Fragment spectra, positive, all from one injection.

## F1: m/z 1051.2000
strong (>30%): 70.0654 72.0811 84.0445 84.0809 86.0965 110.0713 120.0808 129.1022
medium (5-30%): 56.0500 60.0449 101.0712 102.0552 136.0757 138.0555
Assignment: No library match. Formula: undetermined. Low-mass fragments fit 138.0555 C7H8NO2+, 136.0757 C8H10NO+, 129.1022 C6H13N2O+, 120.0808 C8H10N+, 110.0713 C5H8N3+, 102.0552 C4H8NO2+, 101.0712 C4H9N2O+, 86.0965 C5H12N+, 84.0809 C5H10N+, 84.0445 C4H6NO+, 72.0811 C4H10N+, 70.0654 C4H8N+, 60.0449 C2H6NO+, 56.0500 C3H6N+. RT 5.2 min.

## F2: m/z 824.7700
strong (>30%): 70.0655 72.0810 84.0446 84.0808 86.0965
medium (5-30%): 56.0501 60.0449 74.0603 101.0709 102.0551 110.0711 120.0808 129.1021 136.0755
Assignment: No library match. Formula: undetermined. Low-mass fragments fit 136.0755 C8H10NO+, 129.1021 C6H13N2O+, 120.0808 C8H10N+, 110.0711 C5H8N3+, 102.0551 C4H8NO2+, 101.0709 C4H9N2O+, 86.0965 C5H12N+, 84.0808 C5H10N+, 84.0446 C4H6NO+, 74.0603 C3H8NO+, 72.0810 C4H10N+, 70.0655 C4H8N+, 60.0449 C2H6NO+, 56.0501 C3H6N+. RT 5.5 min.

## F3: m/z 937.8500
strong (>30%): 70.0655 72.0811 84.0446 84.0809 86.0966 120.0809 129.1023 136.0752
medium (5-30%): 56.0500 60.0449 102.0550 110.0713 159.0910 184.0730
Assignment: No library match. Formula: undetermined. Low-mass fragments fit 129.1023 C6H13N2O+, 120.0809 C8H10N+, 110.0713 C5H8N3+, 102.0550 C4H8NO2+, 86.0966 C5H12N+, 84.0809 C5H10N+, 84.0446 C4H6NO+, 72.0811 C4H10N+, 70.0655 C4H8N+, 60.0449 C2H6NO+, 56.0500 C3H6N+. RT 5.6 min.

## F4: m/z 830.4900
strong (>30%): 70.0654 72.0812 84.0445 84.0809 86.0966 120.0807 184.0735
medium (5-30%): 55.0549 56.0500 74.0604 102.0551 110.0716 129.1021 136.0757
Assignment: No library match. Formula: undetermined. Low-mass fragments fit 136.0757 C8H10NO+, 129.1021 C6H13N2O+, 120.0807 C8H10N+, 110.0716 C5H8N3+, 102.0551 C4H8NO2+, 86.0966 C5H12N+, 84.0809 C5H10N+, 84.0445 C4H6NO+, 74.0604 C3H8NO+, 72.0812 C4H10N+, 70.0654 C4H8N+, 56.0500 C3H6N+, 55.0549 C4H7+. RT 5.9 min.

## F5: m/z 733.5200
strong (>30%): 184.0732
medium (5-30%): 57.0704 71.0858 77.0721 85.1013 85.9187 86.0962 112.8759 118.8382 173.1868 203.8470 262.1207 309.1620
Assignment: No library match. Formula: undetermined. Low-mass fragments fit 86.0962 C5H12N+, 85.1013 C6H13+, 71.0858 C5H11+, 57.0704 C4H9+. RT 9.0 min.

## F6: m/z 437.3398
strong (>30%): 112.9998 437.3400 [C28H46NaO2+ precursor]
medium (5-30%): 89.0592 149.0236 160.8611 169.0260 [C9H6NaO2+] 319.3485 430.0823
weak (<5%): 51.9097
Assignment: Best ion formula, uncertain: C28H46NaO2+. Another ion of the same compound would help confirm this. Estimated probability 0.74. RT 9.0 min.

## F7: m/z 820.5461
strong (>30%): 184.0734 [C5H15NO4P+]
medium (5-30%): 86.0965 [C5H12N+] 146.9821 185.0773 637.4771
Assignment: Likely the lipid PC 38:7;O (C46H78NO9P, [M+H]+). Estimated probability 0.86. RT 9.1 min.

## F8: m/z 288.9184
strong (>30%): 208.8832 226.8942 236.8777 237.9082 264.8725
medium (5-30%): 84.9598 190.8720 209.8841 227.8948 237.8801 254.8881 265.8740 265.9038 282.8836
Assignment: Reads as inorganic or metal-containing ion. Estimated probability 0.80. RT 12.2 min.

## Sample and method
Species: Mus musculus
Acquired on: Q Exactive
Preparation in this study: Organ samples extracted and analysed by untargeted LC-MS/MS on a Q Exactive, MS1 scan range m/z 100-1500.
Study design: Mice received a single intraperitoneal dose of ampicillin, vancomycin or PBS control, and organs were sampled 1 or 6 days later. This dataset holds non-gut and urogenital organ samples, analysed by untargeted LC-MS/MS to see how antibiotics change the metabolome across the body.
Sex: female
Study: ABX 3D Mouse Plates 22-28
Keywords: 3DMouse
